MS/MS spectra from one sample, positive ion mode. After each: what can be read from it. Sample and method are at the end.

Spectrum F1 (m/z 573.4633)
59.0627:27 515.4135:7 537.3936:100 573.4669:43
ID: Ion formula probably C35H66KO3+. This ion alone may not settle the call. Much of the strong signal is not assigned to this ion. Observed at 7.4 min.

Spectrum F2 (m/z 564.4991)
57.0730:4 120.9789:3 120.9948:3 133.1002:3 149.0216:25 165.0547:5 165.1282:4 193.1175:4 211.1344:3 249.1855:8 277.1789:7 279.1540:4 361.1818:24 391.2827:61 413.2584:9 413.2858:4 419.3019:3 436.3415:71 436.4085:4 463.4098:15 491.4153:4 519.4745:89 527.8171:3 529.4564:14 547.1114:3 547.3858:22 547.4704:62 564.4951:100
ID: Ion formula probably C35H66NO4+. Confidence 0.57. Observed at 7.9 min.
Peak formulas, by exact mass: 564.4951: precursor; 547.4704: C35H63O4+ (NH3 lost); 519.4745: C34H63O3+ (CH3NO lost); 436.3415: C26H46NO4+; 277.1789: C17H25O3+; 249.1855: C16H25O2+; 165.0547: C9H9O3+

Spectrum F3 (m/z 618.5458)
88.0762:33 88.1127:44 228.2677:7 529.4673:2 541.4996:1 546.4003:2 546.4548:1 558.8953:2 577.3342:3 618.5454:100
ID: Ranked ion formulas (unconfirmed): C39H72NO4+ (score 0.70, explains 51%). Small ions: 88.1127 C5H14N+, 88.0762 C4H10NO+. Observed at 8.3 min.

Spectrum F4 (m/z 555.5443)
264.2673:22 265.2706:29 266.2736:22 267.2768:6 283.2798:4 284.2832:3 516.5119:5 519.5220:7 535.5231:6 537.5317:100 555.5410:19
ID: Ranked ion formulas (unconfirmed): C34H71N2O3+ (score 0.91, explains 49%). The first would be C34H70N2O3 as [M+H]+. If C34H71N2O3+: fragments: 537.5317 C34H69N2O2+, 519.5220 C34H67N2O+, 264.2673 C18H34N+. Neutral losses: H2O to 537.5317. Observed at 7.2 min.

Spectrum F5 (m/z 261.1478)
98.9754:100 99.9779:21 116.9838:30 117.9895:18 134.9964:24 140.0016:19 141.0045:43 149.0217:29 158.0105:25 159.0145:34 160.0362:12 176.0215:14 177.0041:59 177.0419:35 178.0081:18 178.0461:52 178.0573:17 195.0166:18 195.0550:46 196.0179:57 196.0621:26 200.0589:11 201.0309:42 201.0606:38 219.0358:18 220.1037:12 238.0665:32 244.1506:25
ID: The ion is C16H21O3+. This ion alone may not settle the call. Much of the strong signal is not assigned to this ion. Observed at 7.7 min.

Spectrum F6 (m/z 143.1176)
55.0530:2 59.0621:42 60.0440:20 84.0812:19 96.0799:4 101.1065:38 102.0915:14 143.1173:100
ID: The ion is C7H15N2O+. Confidence 0.97. Observed at 6.8 min.
Peak formulas, by exact mass: 143.1173: precursor; 102.0915: C5H12NO+ (C2H3N lost); 101.1065: C5H13N2+ (C2H2O lost); 96.0799: C6H10N+ (CH5NO lost); 84.0812: C5H10N+ (C2H5NO lost); 60.0440: C2H6NO+ (C5H9N lost)

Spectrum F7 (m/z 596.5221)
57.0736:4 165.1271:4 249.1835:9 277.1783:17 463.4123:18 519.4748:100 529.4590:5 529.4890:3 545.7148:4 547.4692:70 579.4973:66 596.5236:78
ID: Ion formula probably C36H70NO5+. Confidence 0.62. Observed at 7.3 min.
Peak formulas, by exact mass: 596.5236: precursor; 579.4973: C36H67O5+ (NH3 lost); 547.4692: C35H63O4+ (CH7NO lost); 529.4590: C35H61O3+ (CH9NO2 lost); 519.4748: C34H63O3+ (C2H7NO2 lost); 463.4123: C30H55O3+; 277.1783: C17H25O3+; 249.1835: C16H25O2+

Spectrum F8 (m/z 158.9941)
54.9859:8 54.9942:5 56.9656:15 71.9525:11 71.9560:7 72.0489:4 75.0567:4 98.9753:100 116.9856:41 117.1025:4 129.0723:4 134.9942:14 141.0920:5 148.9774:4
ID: Likely inorganic or metal-containing ion. Confidence 0.80. Observed at 6.8 min.

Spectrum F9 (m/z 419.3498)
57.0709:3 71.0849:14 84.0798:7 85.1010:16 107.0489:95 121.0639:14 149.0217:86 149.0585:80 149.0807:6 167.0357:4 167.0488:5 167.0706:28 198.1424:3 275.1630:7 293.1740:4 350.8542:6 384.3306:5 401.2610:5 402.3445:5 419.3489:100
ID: Ion C27H47O3+, likely [M+H]+ of C27H46O3; structure open. Class: Fatty Acyls. Confidence 0.95. Observed at 8.2 min.
Ranked candidates for C27H46O3 [M+H]+: octadecyl 3-(4-hydroxyphenyl)propanoate, CCCCCCCCCCCCCCCCCCOC(=O)CCc1ccc(O)cc1: 29%; none of these: 71%
Peak formulas, by exact mass: 419.3489: precursor; 167.0706: C9H11O3+; 149.0585: C9H9O2+; 121.0639: C8H9O+; 107.0489: C7H7O+; 85.1010: C6H13+; 71.0849: C5H11+

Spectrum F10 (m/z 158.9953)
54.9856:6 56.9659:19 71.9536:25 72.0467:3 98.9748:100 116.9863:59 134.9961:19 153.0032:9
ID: Likely inorganic or metal-containing ion. Confidence 0.80. Observed at 9.6 min.

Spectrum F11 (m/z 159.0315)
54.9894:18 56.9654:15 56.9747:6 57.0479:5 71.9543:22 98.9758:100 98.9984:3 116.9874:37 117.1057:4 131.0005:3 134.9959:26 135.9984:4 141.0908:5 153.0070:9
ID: Likely inorganic or metal-containing ion. Confidence 0.80. Observed at 7.9 min.

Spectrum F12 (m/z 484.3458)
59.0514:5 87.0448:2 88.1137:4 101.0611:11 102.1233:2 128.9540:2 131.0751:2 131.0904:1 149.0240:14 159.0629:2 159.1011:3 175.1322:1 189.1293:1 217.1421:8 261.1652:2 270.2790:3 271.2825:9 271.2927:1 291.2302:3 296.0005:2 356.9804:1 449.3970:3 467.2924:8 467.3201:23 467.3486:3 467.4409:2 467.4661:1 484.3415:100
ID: Neutral losses: NH3 to 467.3201. Small ions: 87.0448 C4H7O2+. Observed at 8.5 min.

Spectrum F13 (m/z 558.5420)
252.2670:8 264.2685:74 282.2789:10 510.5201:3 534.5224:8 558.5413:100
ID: Ranked ion formulas (unconfirmed): C34H72NO4+ (score 0.81, explains 68%). The first would be C34H71NO4 as [M+H]+. If C34H72NO4+: peaks explained: 510.5201 C33H68NO2+, 282.2789 C18H36NO+, 264.2685 C18H34N+, 252.2670 C17H34N+. Observed at 7.1 min.

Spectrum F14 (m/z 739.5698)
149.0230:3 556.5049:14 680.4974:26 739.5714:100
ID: Ion C40H81N2NaO6P+, likely [M+Na]+ of C40H81N2O6P; structure open. Class: Sphingolipids. Confidence 0.89. Observed at 6.5 min.
Peak formulas, by exact mass: 739.5714: precursor; 680.4974: C37H72NNaO6P+ (C3H9N lost)

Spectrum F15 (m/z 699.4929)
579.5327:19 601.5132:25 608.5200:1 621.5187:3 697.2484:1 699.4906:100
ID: Ion C37H73NaO8P+, likely [M+Na]+ of C37H73O8P; structure open. Class: Glycerophospholipids. Confidence 0.80. Observed at 6.9 min.
Peak formulas, by exact mass: 699.4906: precursor; 601.5132: C37H70NaO4+ (H3PO4 lost); 579.5327: C35H72NaO4+

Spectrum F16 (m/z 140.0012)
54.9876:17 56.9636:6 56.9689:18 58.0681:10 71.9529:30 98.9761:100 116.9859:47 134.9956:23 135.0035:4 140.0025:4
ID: Likely inorganic or metal-containing ion. Confidence 0.80. Observed at 8.1 min.

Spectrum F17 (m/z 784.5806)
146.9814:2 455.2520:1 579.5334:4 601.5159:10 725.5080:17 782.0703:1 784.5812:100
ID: Ion formula probably C42H84NNaO8P+. Class: Glycerophospholipids. Confidence 0.63. Observed at 7.3 min.
Peak formulas, by exact mass: 784.5812: precursor; 725.5080: C39H75NaO8P+ (C3H9N lost); 146.9814: C2H5NaO4P+

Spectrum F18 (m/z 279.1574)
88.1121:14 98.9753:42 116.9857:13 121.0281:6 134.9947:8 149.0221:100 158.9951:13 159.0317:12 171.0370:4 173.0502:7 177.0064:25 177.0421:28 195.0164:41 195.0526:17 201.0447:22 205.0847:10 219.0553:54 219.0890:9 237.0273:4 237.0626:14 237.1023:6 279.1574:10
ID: Ion C16H23O4+, likely [M+H]+ of C16H22O4; structure open. Observed at 6.8 min.

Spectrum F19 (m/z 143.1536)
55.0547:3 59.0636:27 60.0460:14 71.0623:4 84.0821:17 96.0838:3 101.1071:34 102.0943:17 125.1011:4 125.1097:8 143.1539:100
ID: Ion formula probably C8H19N2+. The call may need more than this one scan. Observed at 6.7 min.

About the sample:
Preparation in this study: Plasma from 10-month-old offspring analysed by untargeted QTOF LC-MS; pooled plasma, experiment pool and lipid standard runs included.
Material: lipid standards
Run type: standard
Dataset: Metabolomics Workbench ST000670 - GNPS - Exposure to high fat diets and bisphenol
